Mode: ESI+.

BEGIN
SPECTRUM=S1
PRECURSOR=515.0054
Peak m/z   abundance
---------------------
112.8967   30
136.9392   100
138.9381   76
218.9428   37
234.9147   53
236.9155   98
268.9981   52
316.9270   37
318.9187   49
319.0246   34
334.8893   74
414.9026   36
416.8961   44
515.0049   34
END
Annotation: Reads as inorganic or metal-containing ion. tR 0.4 min.

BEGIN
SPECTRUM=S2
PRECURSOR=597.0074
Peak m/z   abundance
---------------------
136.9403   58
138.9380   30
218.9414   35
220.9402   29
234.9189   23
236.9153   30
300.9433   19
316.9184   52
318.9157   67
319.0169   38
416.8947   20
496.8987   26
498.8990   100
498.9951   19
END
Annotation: Reads as inorganic or metal-containing ion. tR 0.4 min.

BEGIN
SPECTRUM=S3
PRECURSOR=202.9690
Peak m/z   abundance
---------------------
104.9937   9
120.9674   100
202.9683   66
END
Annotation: Likely salt cluster ion: C4H6O4Na2K+. tR 0.4 min.

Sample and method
Sample origin: Homo sapiens
Clinical group: bipolar disorder (type I)
Method: positive mode QTOF
Material: fasted plasma
Data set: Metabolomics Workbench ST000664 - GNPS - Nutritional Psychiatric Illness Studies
